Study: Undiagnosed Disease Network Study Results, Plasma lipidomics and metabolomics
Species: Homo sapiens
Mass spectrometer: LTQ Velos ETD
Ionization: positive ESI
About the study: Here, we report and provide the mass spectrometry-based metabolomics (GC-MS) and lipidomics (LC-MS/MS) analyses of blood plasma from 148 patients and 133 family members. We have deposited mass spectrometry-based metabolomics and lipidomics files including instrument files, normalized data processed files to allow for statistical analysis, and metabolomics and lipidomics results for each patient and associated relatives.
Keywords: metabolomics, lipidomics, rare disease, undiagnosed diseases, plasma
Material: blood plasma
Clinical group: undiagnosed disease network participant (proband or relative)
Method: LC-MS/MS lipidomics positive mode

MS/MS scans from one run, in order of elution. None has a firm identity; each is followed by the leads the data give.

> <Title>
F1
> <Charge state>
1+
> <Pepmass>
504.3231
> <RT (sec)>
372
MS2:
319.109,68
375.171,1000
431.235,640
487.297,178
Best ion formula, uncertain: C29H47NO4P+.
Peaks: m/z 319.109 C17H20O4P+ | m/z 375.171 C21H28O4P+ | m/z 431.235 C25H36O4P+ (loss of C4H11N) | m/z 487.297 C29H44O4P+ (loss of NH3)
Structure candidates for C29H43O4P [M+NH4]+, most likely first: CC(C)(C)c1cc2c(c(C(C)(C)C)c1)OP(=O)(O)Oc1c(cc(C(C)(C)C)cc1C(C)(C)C)C2: 47% | not listed: 53%

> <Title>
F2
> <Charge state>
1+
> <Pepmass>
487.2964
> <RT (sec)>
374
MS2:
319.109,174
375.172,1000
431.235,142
Tentatively CC(C)(C)c1cc2c(c(C(C)(C)C)c1)OP(=O)(O)Oc1c(cc(C(C)(C)C)cc1C(C)(C)C)C2 (C29H43O4P, [M+H]+). Class: Organic phosphoric acids and derivatives.
Peaks: m/z 319.109 C17H20O4P+ | m/z 375.172 C21H28O4P+ | m/z 431.235 C25H36O4P+ (loss of C4H8)
Structure candidates for C29H43O4P [M+H]+, most likely first: CC(C)(C)c1cc2c(c(C(C)(C)C)c1)OP(=O)(O)Oc1c(cc(C(C)(C)C)cc1C(C)(C)C)C2: 53% | CC(C)(C)c1ccc2c(C(C)(C)C)c1Cc1c(C(C)(C)C)ccc(c1C(C)(C)C)OP(=O)(O)O2: 4% | COP1(=O)Oc2c(cc(C(C)(C)C)cc2C(C)(C)C)-c2cc(C(C)(C)C)cc(C(C)(C)C)c2O1: 4% | CC(C)(C)c1cc2c(c(C(C)(C)C)c1)Cc1c(cc(C(C)(C)C)cc1C(C)(C)C)OP(=O)(O)O2: 4% | not listed: 35%

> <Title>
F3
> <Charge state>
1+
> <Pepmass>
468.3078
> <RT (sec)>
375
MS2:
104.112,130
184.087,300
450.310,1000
Composition C22H47NO7P+; not identified further. A better scan would help confirm this. Much of the strong signal is not assigned to this ion.

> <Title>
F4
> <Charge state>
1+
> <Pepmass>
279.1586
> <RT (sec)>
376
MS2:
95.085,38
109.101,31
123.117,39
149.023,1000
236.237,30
[M+H]+ of C16H22O4; a weak lead is Dibutyl phthalate, CCCCOC(=O)c1ccccc1C(=O)OCCCC or something close to it. Class: Benzene and substituted derivatives.
Peaks: m/z 149.023 C8H5O3+
Structure candidates for C16H22O4 [M+H]+, most likely first: Dibutyl phthalate, CCCCOC(=O)c1ccccc1C(=O)OCCCC: 52% | Diisobutyl phthalate, CC(C)COC(=O)c1ccccc1C(=O)OCC(C)C: 7% | MEHP, CCCCC(CC)COC(=O)c1ccccc1C(=O)O: 5% | not listed: 36%

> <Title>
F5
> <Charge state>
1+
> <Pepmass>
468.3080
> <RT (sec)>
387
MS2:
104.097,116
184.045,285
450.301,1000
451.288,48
Best ion formula, uncertain: C22H47NO7P+. A better scan would help confirm this.

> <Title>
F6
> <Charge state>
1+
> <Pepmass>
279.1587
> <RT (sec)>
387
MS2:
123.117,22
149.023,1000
[M+H]+ of C16H22O4; a weak lead is Dibutyl phthalate, CCCCOC(=O)c1ccccc1C(=O)OCCCC or something close to it. Class: Benzene and substituted derivatives.
Peaks: m/z 149.023 C8H5O3+
Structure candidates for C16H22O4 [M+H]+, most likely first: Dibutyl phthalate, CCCCOC(=O)c1ccccc1C(=O)OCCCC: 52% | Diisobutyl phthalate, CC(C)COC(=O)c1ccccc1C(=O)OCC(C)C: 7% | MEHP, CCCCC(CC)COC(=O)c1ccccc1C(=O)O: 5% | not listed: 36%

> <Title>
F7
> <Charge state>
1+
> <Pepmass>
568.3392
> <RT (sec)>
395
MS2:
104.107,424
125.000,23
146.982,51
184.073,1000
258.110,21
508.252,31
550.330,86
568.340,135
Probably LPC 22:6, C30H50NO7P, as [M+H]+.
Peaks: m/z 104.107 C5H14NO+ | m/z 184.073 C5H15NO4P+ | m/z 550.330 C30H49NO6P+ (loss of H2O) | m/z 568.340 precursor

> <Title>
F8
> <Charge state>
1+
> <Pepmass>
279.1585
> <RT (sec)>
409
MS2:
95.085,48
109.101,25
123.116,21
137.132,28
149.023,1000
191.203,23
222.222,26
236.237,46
[M+H]+ of C16H22O4; a weak lead is Dibutyl phthalate, CCCCOC(=O)c1ccccc1C(=O)OCCCC or something close to it. Class: Benzene and substituted derivatives.
Peaks: m/z 95.085 C7H11+ | m/z 149.023 C8H5O3+
Structure candidates for C16H22O4 [M+H]+, most likely first: Dibutyl phthalate, CCCCOC(=O)c1ccccc1C(=O)OCCCC: 51% | Diisobutyl phthalate, CC(C)COC(=O)c1ccccc1C(=O)OCC(C)C: 7% | MEHP, CCCCC(CC)COC(=O)c1ccccc1C(=O)O: 5% | not listed: 37%

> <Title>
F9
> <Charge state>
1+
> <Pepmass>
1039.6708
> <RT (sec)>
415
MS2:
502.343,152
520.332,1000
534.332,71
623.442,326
Best ion formula, uncertain: C52H101N2O14P2+. A better scan would help confirm this. Much of the strong signal is not assigned to this ion.

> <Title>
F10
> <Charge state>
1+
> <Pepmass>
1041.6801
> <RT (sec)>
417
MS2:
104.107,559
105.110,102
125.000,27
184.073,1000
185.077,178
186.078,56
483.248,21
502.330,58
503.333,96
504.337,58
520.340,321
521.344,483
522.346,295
Best ion formula, uncertain: C52H101N2O14P2+. The selected precursor is its M+2 isotope peak.

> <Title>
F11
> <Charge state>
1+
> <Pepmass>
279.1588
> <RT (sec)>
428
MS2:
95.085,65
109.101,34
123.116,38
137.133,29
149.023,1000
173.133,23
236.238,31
[M+H]+ of C16H22O4; a weak lead is Dibutyl phthalate, CCCCOC(=O)c1ccccc1C(=O)OCCCC or something close to it. Class: Benzene and substituted derivatives.
Peaks: m/z 95.085 C7H11+ | m/z 149.023 C8H5O3+
Structure candidates for C16H22O4 [M+H]+, most likely first: Dibutyl phthalate, CCCCOC(=O)c1ccccc1C(=O)OCCCC: 51% | Diisobutyl phthalate, CC(C)COC(=O)c1ccccc1C(=O)OCC(C)C: 7% | MEHP, CCCCC(CC)COC(=O)c1ccccc1C(=O)O: 5% | not listed: 37%

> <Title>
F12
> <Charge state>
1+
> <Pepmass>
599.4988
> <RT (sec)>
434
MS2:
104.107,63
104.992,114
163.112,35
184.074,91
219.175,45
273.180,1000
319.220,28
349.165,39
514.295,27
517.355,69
Formula candidates: C34H67N2O6+ 0.54. Under C34H67N2O6+: fragments: 273.180 C13H25N2O4+, 219.175 C15H23O+, 104.107 C5H14NO+.

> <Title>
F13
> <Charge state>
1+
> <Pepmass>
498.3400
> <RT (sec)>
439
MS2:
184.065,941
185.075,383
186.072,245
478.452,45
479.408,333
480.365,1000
Best ion formula, uncertain: C27H48NO7+. A better scan would help confirm this. Much of the strong signal is not assigned to this ion.

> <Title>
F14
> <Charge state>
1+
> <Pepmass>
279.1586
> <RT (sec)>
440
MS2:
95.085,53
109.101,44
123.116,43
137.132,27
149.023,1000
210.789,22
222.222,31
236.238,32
[M+H]+ of C16H22O4; a weak lead is Dibutyl phthalate, CCCCOC(=O)c1ccccc1C(=O)OCCCC or something close to it. Class: Benzene and substituted derivatives.
Peaks: m/z 95.085 C7H11+ | m/z 109.101 C8H13+ | m/z 123.116 C9H15+ | m/z 149.023 C8H5O3+
Structure candidates for C16H22O4 [M+H]+, most likely first: Dibutyl phthalate, CCCCOC(=O)c1ccccc1C(=O)OCCCC: 52% | Diisobutyl phthalate, CC(C)COC(=O)c1ccccc1C(=O)OCC(C)C: 7% | MEHP, CCCCC(CC)COC(=O)c1ccccc1C(=O)O: 5% | not listed: 36%

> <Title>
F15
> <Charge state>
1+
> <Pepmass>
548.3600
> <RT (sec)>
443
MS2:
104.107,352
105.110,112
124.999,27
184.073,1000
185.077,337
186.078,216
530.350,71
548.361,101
Tentatively the lipid LPC 20:3 (C28H52NO7P, [M+H]+). The selected precursor is its M+2 isotope peak.

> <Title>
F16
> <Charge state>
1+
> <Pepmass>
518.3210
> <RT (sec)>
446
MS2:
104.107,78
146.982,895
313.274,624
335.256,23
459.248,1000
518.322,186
Tentatively the lipid LPC 16:0 (C24H50NO7P, [M+Na]+).
Peaks: m/z 104.107 C5H14NO+ | m/z 146.982 C2H5NaO4P+ | m/z 313.274 C19H37O3+ | m/z 459.248 C21H41NaO7P+ (loss of C3H9N) | m/z 518.322 precursor

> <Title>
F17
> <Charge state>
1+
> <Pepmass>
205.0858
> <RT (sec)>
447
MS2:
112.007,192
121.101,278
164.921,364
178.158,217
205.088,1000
Best ion formula, uncertain: C12H13O3+. A better scan would help confirm this.

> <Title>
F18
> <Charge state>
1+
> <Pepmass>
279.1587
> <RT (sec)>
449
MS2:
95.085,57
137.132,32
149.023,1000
[M+H]+ of C16H22O4; a weak lead is Dibutyl phthalate, CCCCOC(=O)c1ccccc1C(=O)OCCCC or something close to it. Class: Benzene and substituted derivatives.
Peaks: m/z 95.085 C7H11+ | m/z 149.023 C8H5O3+
Structure candidates for C16H22O4 [M+H]+, most likely first: Dibutyl phthalate, CCCCOC(=O)c1ccccc1C(=O)OCCCC: 52% | Diisobutyl phthalate, CC(C)COC(=O)c1ccccc1C(=O)OCC(C)C: 7% | MEHP, CCCCC(CC)COC(=O)c1ccccc1C(=O)O: 5% | not listed: 36%

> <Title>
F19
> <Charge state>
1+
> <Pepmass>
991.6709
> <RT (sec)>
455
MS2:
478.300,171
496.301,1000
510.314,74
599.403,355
Composition C48H101N2O14P2+; not identified further. A better scan would help confirm this.
Peaks: m/z 599.403 C28H60N2O9P+

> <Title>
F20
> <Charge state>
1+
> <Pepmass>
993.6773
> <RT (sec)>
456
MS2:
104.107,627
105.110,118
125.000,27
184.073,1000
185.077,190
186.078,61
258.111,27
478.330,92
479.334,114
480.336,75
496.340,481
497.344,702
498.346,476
Best ion formula, uncertain: C48H101N2O14P2+. The selected precursor is its M+2 isotope peak.

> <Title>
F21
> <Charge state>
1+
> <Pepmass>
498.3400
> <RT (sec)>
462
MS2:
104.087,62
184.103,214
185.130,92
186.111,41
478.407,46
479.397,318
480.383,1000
Best ion formula, uncertain: C27H48NO7+. A better scan would help confirm this. Much of the strong signal is not assigned to this ion.

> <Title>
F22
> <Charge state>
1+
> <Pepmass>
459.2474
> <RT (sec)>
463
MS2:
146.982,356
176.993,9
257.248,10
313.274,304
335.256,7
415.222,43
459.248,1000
[M+Na]+ of C21H41O7P; a weak lead is C=COP(=O)(O)OCC(O)COC(=O)CCCCCCCCCCCCCCC or something close to it. Class: Glycerophospholipids.
Peaks: m/z 146.982 C2H5NaO4P+ | m/z 313.274 C19H37O3+ | m/z 459.248 precursor
Structure candidates for C21H41O7P [M+Na]+, most likely first: C=COP(=O)(O)OCC(O)COC(=O)CCCCCCCCCCCCCCC: 25% | CCCCCCCCCCCCCCCC(=O)OCC(O)COP1(=O)OCCO1 (in silico): 10% | not listed: 65%
